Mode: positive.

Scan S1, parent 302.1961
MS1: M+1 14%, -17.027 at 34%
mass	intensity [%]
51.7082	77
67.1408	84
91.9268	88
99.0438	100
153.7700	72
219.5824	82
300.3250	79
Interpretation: Ion formula probably C15H28NO5+. Much of the strong signal is not assigned to this ion. RT = 28.5 min CE 30.

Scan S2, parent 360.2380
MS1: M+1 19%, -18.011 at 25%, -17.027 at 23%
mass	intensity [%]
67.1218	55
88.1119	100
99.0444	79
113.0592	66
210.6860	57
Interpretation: Ion formula probably C18H34NO6+. Confidence 0.90. RT = 28.5 min CE 30.
Peak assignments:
  88.1119 C5H14N+
  99.0444 C5H7O2+
  113.0592 C6H9O2+

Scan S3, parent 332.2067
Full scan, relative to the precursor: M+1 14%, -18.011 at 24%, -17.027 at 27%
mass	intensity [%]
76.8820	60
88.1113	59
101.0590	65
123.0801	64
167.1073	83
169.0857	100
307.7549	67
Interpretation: Ion formula probably C16H30NO6+. Confidence 0.69. RT = 28.5 min CE 30.
Peak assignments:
  88.1113 C5H14N+
  101.0590 C5H9O2+
  123.0801 C8H11O+
  167.1073 C10H15O2+ (C6H15NO4 lost)
  169.0857 C9H13O3+ (C7H17NO3 lost)

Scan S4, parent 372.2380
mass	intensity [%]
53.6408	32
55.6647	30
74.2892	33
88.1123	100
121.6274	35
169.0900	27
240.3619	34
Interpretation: Ion formula probably C19H34NO6+. This scan alone may not settle the call. Much of the strong signal is not assigned to this ion. The spectrum may be mixed. RT = 28.5 min CE 30.

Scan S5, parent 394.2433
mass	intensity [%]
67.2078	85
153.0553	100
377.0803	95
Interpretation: Ion formula probably C18H36NO8+. Another ion of the same compound would help confirm this. Much of the strong signal is not assigned to this ion. The spectrum may be mixed. RT = 28.5 min CE 30.

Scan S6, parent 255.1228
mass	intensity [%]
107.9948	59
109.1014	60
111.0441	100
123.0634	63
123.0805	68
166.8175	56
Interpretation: Ion formula probably C13H19O5+. This scan alone may not settle the call. Confidence 0.71. The spectrum may be mixed. RT = 28.5 min CE 30.
Peak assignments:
  109.1014 C8H13+ (C5H6O5 lost)
  111.0441 C6H7O2+ (C7H12O3 lost)
  123.0805 C8H11O+ (C5H8O4 lost)

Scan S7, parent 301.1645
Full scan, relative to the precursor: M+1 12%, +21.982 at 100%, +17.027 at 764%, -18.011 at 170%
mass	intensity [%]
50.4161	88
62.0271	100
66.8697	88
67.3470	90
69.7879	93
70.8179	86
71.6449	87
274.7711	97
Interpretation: Ion formula probably C15H25O6+. Another ion of the same compound would help confirm this. Much of the strong signal is not assigned to this ion. RT = 28.5 min CE 30.

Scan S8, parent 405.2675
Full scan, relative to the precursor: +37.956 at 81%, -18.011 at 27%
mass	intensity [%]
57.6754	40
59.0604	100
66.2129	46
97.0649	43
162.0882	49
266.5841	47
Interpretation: Ion formula probably C20H38NO7+. The selected precursor is its M+1 isotope peak. RT = 28.5 min CE 30.

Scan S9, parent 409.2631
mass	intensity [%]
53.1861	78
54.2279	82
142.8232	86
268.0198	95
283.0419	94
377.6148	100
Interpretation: Ion formula probably C19H38NO8+. The selected precursor is its M+1 isotope peak. The spectrum may be mixed. RT = 28.5 min CE 30.

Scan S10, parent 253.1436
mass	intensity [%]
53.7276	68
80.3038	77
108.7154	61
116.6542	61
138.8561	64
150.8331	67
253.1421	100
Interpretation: Ion formula probably C14H21O4+. Another ion of the same compound would help confirm this. Much of the strong signal is not assigned to this ion. The spectrum may be mixed. RT = 28.5 min CE 30.

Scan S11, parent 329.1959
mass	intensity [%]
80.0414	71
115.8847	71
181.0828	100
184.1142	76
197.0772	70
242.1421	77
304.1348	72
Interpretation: Ion formula probably C17H29O6+. Another ion of the same compound would help confirm this. Much of the strong signal is not assigned to this ion. The spectrum may be mixed. RT = 28.5 min CE 30.

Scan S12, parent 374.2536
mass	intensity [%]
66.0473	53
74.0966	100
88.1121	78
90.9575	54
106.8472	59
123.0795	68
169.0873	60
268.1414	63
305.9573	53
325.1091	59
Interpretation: Ion formula probably C19H36NO6+. This scan alone may not settle the call. The spectrum may be mixed. RT = 28.5 min CE 30.

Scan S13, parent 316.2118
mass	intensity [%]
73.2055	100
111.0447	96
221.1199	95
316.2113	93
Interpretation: Ion formula C16H30NO5+; adduct and structure open. This scan alone may not settle the call. Much of the strong signal is not assigned to this ion. The spectrum may be mixed. RT = 28.5 min CE 30.

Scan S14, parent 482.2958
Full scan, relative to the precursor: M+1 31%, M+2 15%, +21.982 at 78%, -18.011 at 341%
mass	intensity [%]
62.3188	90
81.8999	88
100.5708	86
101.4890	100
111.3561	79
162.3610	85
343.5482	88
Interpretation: Ion formula probably C22H44NO10+. Another ion of the same compound would help confirm this. Much of the strong signal is not assigned to this ion. RT = 28.5 min CE 30.

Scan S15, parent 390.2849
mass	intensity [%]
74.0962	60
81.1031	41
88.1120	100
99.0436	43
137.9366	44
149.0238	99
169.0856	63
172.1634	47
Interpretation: Ion formula probably C20H40NO6+. Confidence 0.55. The spectrum may be mixed. RT = 28.5 min CE 30.
Peak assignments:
  74.0962 C4H12N+
  88.1120 C5H14N+
  99.0436 C5H7O2+
  149.0238 C8H5O3+
  169.0856 C9H13O3+

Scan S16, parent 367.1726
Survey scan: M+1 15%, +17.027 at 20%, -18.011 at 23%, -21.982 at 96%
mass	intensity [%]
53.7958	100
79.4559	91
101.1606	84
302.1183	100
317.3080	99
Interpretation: Ion formula C17H28NaO7+; adduct and structure open. Another ion of the same compound would help confirm this. Much of the strong signal is not assigned to this ion. RT = 28.5 min CE 30.

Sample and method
Sample origin: Caenorhabditis elegans
Acquired on: Thermo Orbitrap ID-X Tribrid
Method: positive mode lipidomics, C18
Time: day 1 adult
Medium: NGM plates with OP50, 51 mM NaCl
Genotype: wild type
Material: whole worms (day 1 adults)
Sample: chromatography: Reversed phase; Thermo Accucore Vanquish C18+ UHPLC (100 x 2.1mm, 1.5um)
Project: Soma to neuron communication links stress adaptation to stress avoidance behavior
